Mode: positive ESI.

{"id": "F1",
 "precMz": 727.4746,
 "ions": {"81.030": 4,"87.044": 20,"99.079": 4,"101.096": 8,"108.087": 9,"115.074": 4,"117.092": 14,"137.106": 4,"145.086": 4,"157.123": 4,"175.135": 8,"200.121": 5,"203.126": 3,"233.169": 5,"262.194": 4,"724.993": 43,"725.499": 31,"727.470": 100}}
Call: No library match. Formula: undetermined. Small ions: 157.123 C9H17O2+, 145.086 C7H13O3+, 117.092 C6H13O2+, 101.096 C6H13O+, 87.044 C4H7O2+. Retention 8.6 min.

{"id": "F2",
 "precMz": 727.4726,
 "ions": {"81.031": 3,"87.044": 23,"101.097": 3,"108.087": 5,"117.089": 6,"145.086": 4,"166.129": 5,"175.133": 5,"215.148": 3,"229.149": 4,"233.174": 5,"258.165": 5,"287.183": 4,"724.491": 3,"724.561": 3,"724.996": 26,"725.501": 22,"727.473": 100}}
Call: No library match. Formula: undetermined. Small ions: 101.097 C6H13O+, 87.044 C4H7O2+. Retention 8.6 min.

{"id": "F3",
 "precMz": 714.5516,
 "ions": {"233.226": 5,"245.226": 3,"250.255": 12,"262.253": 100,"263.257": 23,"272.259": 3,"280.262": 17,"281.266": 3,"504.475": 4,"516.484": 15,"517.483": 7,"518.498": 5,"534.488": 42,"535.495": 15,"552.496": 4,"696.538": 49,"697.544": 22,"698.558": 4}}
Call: Tentatively the lipid HexCer 34:2;O3 (C40H75NO9, [M+H]+). Retention 8.5 min.
Fragment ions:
697.544 C40H75NO8+•
696.538 C40H74NO8+ (H2O lost)
534.488 C34H64NO3+
517.483 C31H65O5+
504.475 C33H62NO2+
280.262 C18H34NO+
262.253 C18H32N+
233.226 C17H29+

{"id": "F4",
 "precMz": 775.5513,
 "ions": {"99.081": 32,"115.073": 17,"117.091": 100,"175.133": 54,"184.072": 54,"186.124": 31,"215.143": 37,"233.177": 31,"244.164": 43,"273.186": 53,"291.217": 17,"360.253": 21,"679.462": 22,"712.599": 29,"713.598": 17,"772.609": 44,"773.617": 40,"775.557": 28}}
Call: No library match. Formula: undetermined. Small ions: 117.091 C6H13O2+, 99.081 C6H11O+. Retention 8.5 min.

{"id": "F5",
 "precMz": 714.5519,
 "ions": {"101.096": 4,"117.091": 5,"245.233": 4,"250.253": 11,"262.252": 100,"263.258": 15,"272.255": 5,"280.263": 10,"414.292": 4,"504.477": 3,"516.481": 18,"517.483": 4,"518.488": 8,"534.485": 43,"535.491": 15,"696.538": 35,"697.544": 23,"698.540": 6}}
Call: Tentatively the lipid HexCer 34:2;O3 (C40H75NO9, [M+H]+). Retention 8.5 min.
Fragment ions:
697.544 C40H75NO8+•
696.538 C40H74NO8+ (H2O lost)
534.485 C34H64NO3+
280.263 C18H34NO+
262.252 C18H32N+
250.253 C17H32N+
117.091 C6H13O2+

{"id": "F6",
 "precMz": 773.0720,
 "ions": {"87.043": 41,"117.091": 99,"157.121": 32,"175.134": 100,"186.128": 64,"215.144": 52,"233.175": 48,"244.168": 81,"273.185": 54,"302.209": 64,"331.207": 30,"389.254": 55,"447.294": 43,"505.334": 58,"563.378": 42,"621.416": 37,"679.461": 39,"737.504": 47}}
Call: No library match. Formula: undetermined. Small ions: 87.043 C4H7O2+. Retention 8.6 min.

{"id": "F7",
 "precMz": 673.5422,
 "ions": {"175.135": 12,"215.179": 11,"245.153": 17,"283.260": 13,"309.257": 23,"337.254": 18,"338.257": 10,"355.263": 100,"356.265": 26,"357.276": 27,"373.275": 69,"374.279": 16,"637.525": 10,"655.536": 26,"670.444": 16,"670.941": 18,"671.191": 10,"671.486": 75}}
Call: The ion is C42H73O6+. A better scan would help confirm this. Retention 8.6 min.

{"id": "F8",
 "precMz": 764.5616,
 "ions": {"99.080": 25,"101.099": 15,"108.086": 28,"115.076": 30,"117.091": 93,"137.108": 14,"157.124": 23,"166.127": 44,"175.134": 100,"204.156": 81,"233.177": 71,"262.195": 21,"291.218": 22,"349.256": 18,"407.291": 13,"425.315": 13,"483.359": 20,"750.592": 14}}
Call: Ion formula probably C44H79NO7P+. A better scan would help confirm this. Retention 8.6 min.

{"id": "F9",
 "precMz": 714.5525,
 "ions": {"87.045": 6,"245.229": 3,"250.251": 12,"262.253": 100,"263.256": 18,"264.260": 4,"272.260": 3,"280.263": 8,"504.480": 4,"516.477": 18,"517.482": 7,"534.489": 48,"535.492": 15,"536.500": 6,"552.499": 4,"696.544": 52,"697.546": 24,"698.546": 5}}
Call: Tentatively the lipid HexCer 34:2;O3 (C40H75NO9, [M+H]+). Retention 8.6 min.
Fragment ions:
696.544 C40H74NO8+ (H2O lost)
534.489 C34H64NO3+
516.477 C34H62NO2+
504.480 C33H62NO2+
280.263 C18H34NO+
262.253 C18H32N+
250.251 C17H32N+

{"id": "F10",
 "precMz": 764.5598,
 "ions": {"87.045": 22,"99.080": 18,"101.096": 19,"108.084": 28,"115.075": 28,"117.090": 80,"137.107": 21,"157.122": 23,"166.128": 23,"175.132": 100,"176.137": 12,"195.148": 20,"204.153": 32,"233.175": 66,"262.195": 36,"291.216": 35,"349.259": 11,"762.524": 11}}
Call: Ion formula probably C44H79NO7P+. A better scan would help confirm this. Retention 8.6 min.

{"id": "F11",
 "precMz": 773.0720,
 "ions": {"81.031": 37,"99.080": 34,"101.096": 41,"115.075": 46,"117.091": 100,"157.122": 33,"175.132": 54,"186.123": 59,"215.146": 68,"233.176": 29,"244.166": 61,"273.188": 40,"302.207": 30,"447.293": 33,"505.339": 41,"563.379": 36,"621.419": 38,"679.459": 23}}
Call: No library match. Formula: undetermined. Retention 8.6 min.

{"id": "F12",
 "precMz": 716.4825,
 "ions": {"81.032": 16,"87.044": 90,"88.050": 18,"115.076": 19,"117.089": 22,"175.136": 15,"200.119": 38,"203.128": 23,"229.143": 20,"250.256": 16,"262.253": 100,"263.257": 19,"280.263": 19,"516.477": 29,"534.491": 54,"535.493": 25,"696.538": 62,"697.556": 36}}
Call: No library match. Formula: undetermined. Small ions: 115.076 C6H11O2+, 87.044 C4H7O2+. Retention 8.6 min.

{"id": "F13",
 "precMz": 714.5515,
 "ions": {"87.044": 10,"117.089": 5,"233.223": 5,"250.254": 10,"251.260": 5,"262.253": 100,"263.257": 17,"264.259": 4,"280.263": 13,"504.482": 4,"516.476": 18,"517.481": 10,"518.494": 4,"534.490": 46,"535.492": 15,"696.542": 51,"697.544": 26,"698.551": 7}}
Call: Tentatively the lipid HexCer 34:2;O3 (C40H75NO9, [M+H]+). Retention 8.6 min.
Fragment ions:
696.542 C40H74NO8+ (H2O lost)
534.490 C34H64NO3+
518.494 C34H64NO2+
517.481 C31H65O5+
516.476 C34H62NO2+
280.263 C18H34NO+
262.253 C18H32N+
250.254 C17H32N+
87.044 C4H7O2+

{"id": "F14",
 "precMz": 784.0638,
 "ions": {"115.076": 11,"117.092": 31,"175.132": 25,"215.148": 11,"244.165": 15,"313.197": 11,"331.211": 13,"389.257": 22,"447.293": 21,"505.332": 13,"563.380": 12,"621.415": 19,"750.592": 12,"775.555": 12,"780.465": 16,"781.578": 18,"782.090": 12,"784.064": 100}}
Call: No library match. Formula: undetermined. Small ions: 117.092 C6H13O2+, 115.076 C6H11O2+. Retention 8.6 min.

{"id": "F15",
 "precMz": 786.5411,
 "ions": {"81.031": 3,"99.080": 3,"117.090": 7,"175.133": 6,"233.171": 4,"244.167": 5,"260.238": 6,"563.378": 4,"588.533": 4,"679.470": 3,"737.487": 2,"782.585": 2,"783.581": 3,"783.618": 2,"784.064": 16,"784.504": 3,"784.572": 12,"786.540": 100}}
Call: Ion formula probably C46H77NO7P+. A better scan would help confirm this. Retention 8.5 min.

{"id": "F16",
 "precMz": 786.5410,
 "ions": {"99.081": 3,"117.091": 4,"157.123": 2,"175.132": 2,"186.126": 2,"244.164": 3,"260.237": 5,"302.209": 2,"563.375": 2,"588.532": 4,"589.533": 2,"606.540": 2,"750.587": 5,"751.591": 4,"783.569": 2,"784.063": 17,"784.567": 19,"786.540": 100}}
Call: Ion formula probably C46H77NO7P+. A better scan would help confirm this. Retention 8.5 min.

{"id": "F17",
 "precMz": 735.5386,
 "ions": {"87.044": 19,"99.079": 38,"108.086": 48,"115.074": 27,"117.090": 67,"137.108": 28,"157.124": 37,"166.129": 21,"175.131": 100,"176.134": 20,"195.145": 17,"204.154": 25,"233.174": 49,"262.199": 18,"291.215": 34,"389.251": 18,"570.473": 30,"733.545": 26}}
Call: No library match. Formula: undetermined. Small ions: 87.044 C4H7O2+. Retention 8.4 min.

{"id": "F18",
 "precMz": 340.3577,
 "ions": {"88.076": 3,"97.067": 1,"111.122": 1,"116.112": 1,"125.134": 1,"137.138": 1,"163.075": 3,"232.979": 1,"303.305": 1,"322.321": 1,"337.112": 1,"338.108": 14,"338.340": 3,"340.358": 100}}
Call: Ion formula probably C22H46NO+. Retention 8.6 min.

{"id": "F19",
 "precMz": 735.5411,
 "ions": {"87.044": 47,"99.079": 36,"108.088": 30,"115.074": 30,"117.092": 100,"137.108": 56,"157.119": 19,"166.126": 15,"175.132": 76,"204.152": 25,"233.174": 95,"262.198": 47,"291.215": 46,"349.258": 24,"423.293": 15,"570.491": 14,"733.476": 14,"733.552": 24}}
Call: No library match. Formula: undetermined. Small ions: 137.108 C8H13N2+, 87.044 C4H7O2+. Retention 8.4 min.

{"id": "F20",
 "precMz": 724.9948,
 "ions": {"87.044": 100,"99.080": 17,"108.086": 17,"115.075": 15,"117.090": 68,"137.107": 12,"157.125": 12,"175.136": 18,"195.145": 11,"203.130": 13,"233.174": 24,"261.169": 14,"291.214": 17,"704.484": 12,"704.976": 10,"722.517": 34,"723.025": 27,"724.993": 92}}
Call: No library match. Formula: undetermined. Small ions: 137.107 C8H13N2+, 87.044 C4H7O2+. Retention 8.6 min.

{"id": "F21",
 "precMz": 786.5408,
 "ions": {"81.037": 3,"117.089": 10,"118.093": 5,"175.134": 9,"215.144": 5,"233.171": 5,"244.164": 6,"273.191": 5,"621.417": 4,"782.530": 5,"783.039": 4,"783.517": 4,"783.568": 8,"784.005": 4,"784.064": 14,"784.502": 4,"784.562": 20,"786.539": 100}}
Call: Ion formula probably C46H77NO7P+. A better scan would help confirm this. Retention 8.5 min.

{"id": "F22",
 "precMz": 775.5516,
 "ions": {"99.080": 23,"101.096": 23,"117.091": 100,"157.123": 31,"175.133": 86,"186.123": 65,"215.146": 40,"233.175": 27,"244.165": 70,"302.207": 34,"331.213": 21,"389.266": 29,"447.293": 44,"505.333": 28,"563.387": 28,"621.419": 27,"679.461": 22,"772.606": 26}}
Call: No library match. Formula: undetermined. Small ions: 157.123 C9H17O2+, 117.091 C6H13O2+. Retention 8.6 min.

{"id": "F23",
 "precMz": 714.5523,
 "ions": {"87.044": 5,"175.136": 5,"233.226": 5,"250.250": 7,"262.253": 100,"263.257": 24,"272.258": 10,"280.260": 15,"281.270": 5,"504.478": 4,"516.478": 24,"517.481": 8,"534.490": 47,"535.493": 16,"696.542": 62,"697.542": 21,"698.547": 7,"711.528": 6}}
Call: Tentatively the lipid HexCer 34:2;O3 (C40H75NO9, [M+H]+). Retention 8.5 min.
Fragment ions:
696.542 C40H74NO8+ (H2O lost)
534.490 C34H64NO3+
516.478 C34H62NO2+
504.478 C33H62NO2+
272.258 C16H34NO2+
262.253 C18H32N+
233.226 C17H29+
87.044 C4H7O2+

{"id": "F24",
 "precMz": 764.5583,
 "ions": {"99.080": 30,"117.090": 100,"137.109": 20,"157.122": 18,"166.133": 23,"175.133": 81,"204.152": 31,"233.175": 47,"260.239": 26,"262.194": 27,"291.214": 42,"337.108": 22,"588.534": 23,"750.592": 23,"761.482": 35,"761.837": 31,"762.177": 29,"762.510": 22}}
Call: Tentatively the lipid PC 36:4 (C44H80NO8P, [M+H-H2O]+). A better scan would help confirm this. Retention 8.5 min.
Fragment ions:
588.534 C38H70NO3+
233.175 C12H25O4+
175.133 C9H19O3+
157.122 C9H17O2+
117.090 C6H13O2+
99.080 C6H11O+

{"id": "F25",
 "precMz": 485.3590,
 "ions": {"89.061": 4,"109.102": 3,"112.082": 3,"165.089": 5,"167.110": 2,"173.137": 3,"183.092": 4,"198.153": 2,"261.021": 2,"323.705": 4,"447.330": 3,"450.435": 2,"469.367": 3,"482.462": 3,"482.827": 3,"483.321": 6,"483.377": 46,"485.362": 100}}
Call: Ion formula probably C29H50NaO4+. This ion alone may not settle the call. Retention 8.5 min.

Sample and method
Species: Homo sapiens
Mass spectrometer: maXis
Material: feces
Project: Danone fermentation study
